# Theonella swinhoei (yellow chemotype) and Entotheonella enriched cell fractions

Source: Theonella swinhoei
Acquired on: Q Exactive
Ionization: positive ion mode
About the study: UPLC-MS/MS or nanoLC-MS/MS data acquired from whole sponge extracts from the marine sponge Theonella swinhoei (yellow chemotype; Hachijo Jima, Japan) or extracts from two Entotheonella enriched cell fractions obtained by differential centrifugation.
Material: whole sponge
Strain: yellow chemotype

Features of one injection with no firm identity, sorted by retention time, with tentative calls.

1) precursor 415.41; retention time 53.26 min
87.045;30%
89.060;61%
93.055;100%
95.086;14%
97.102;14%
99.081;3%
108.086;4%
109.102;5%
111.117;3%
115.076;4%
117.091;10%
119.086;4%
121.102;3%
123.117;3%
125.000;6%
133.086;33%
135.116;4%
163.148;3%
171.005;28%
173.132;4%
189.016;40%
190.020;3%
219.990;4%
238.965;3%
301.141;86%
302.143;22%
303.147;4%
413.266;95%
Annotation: By mass alone: 117.091 C6H13O2+, 109.102 C8H13+, 97.102 C7H13+, 95.086 C7H11+, 93.055 C3H9O3+, 89.060 C4H9O2+, 87.045 C4H7O2+.

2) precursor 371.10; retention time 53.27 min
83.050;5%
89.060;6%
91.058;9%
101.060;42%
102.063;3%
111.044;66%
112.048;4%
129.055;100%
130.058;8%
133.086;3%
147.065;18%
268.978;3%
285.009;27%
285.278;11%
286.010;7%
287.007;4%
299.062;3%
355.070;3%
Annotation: By mass alone: 129.055 C6H9O3+, 111.044 C6H7O2+, 101.060 C5H9O2+, 89.060 C4H9O2+.

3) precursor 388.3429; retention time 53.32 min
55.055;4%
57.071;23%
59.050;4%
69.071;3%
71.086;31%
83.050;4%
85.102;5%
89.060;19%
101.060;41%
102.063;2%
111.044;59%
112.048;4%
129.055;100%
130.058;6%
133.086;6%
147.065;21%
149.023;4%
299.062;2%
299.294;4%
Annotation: By mass alone: 129.055 C6H9O3+, 111.044 C6H7O2+, 101.060 C5H9O2+, 89.060 C4H9O2+, 71.086 C5H11+.

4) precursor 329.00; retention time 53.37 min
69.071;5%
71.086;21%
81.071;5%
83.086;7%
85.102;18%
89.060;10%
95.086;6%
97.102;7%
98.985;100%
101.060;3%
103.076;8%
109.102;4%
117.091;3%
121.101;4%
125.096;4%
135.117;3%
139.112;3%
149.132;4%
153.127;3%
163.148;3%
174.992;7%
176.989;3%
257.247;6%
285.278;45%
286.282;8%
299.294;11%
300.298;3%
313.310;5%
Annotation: By mass alone: 103.076 C5H11O2+, 97.102 C7H13+, 95.086 C7H11+, 89.060 C4H9O2+, 85.102 C6H13+, 83.086 C6H11+, 71.086 C5H11+.

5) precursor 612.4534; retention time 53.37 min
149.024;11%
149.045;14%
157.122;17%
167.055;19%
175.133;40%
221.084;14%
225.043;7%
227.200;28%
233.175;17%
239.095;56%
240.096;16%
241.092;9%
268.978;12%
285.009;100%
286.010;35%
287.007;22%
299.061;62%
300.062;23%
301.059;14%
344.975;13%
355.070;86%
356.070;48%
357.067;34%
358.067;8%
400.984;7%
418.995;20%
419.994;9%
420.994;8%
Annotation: Reads as siloxane background ion. Estimated probability 0.95.

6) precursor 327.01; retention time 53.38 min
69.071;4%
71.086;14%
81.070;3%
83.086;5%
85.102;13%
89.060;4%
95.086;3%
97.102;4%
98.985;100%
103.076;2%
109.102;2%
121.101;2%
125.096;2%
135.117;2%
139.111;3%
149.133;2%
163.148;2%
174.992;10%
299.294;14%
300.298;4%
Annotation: By mass alone: 85.102 C6H13+, 71.086 C5H11+.

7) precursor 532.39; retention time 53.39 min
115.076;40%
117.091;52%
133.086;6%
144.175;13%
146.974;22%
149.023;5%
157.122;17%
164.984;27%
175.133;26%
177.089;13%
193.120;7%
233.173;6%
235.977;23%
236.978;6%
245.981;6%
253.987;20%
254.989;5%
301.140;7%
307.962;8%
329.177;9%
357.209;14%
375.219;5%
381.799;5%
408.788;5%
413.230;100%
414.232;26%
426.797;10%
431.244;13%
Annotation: By mass alone: 117.091 C6H13O2+, 115.076 C6H11O2+.

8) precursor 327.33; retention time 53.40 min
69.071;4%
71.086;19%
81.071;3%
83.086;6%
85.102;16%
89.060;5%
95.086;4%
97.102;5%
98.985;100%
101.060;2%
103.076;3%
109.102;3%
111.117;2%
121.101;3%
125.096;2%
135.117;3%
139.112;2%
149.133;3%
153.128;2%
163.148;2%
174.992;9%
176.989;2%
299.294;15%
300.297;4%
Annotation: By mass alone: 89.060 C4H9O2+, 85.102 C6H13+, 83.086 C6H11+, 71.086 C5H11+.

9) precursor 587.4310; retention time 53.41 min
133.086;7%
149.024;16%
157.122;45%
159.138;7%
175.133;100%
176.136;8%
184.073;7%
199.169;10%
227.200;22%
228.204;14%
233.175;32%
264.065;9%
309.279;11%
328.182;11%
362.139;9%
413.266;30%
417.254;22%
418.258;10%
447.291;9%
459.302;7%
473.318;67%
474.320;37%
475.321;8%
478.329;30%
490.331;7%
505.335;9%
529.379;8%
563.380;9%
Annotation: Unassigned.

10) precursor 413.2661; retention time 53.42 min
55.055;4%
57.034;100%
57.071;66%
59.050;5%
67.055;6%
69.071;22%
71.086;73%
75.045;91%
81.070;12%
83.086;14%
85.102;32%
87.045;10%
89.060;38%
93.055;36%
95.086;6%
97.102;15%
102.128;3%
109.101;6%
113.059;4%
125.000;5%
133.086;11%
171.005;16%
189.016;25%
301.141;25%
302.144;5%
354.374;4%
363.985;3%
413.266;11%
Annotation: By mass alone: 109.101 C8H13+, 97.102 C7H13+, 95.086 C7H11+, 93.055 C3H9O3+, 89.060 C4H9O2+, 87.045 C4H7O2+, 85.102 C6H13+, 83.086 C6H11+, 81.070 C6H9+, 75.045 C3H7O2+, 71.086 C5H11+, 69.071 C5H9+, 67.055 C5H7+.

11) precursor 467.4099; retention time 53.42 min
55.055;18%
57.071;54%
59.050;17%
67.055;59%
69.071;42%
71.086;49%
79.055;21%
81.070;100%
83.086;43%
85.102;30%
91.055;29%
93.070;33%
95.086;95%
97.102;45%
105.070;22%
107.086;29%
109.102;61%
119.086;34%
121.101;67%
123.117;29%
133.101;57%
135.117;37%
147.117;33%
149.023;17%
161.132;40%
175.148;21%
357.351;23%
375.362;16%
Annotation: By mass alone: 123.117 C9H15+, 121.101 C9H13+, 119.086 C9H11+, 109.102 C8H13+, 107.086 C8H11+, 105.070 C8H9+, 97.102 C7H13+, 95.086 C7H11+, 93.070 C7H9+, 91.055 C7H7+, 85.102 C6H13+, 83.086 C6H11+, 81.070 C6H9+, 79.055 C6H7+, 71.086 C5H11+, 69.071 C5H9+, 67.055 C5H7+, 59.050 C3H7O+, 57.071 C4H9+.

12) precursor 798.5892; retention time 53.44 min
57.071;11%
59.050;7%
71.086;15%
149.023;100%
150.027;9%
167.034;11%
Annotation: By mass alone: 71.086 C5H11+, 59.050 C3H7O+, 57.071 C4H9+.

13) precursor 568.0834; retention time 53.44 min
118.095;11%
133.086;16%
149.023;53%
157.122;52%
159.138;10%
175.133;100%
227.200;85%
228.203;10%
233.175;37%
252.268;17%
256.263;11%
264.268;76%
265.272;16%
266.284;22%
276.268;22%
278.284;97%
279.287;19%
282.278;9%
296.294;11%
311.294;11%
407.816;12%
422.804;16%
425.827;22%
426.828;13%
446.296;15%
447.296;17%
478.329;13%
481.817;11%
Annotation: No annotation.

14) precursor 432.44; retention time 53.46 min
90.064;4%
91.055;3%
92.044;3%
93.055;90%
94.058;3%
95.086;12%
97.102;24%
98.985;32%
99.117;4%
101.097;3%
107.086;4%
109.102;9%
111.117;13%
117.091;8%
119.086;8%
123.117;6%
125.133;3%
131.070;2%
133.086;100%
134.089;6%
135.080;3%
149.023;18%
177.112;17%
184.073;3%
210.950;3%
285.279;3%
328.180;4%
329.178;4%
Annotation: By mass alone: 119.086 C9H11+, 117.091 C6H13O2+, 111.117 C8H15+, 109.102 C8H13+, 97.102 C7H13+, 95.086 C7H11+, 93.055 C3H9O3+.

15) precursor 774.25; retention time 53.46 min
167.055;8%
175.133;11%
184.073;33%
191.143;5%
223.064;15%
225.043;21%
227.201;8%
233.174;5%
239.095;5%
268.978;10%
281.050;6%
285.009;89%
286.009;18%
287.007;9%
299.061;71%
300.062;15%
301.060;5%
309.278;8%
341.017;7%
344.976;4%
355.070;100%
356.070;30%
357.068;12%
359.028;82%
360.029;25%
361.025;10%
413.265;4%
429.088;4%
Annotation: Reads as siloxane background ion. Estimated probability 0.95.

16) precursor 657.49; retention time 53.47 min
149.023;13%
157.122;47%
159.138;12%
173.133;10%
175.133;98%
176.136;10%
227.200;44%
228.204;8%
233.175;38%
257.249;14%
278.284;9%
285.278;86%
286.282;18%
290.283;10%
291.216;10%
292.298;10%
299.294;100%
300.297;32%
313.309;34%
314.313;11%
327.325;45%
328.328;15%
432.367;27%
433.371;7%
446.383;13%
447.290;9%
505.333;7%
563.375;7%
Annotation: By mass alone: 173.133 C13H17+.

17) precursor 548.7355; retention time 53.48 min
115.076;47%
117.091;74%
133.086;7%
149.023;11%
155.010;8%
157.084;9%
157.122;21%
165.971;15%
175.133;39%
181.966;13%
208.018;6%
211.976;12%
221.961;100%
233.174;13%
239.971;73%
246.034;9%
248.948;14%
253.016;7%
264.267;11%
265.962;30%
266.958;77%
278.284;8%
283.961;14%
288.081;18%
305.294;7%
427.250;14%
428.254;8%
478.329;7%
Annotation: By mass alone: 117.091 C6H13O2+, 115.076 C6H11O2+.

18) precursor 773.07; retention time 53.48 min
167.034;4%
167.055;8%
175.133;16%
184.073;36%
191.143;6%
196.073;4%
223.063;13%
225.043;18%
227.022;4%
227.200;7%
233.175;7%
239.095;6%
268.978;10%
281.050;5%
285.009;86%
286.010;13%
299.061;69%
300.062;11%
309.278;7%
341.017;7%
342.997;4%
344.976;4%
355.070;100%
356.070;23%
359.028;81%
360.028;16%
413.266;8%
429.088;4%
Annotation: Reads as siloxane background ion. Estimated probability 0.95.

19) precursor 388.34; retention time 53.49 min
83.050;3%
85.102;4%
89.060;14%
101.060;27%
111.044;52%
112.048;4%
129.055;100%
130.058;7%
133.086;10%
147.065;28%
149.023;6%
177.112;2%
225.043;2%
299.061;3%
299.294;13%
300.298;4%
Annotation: By mass alone: 111.044 C6H7O2+, 101.060 C5H9O2+, 89.060 C4H9O2+.
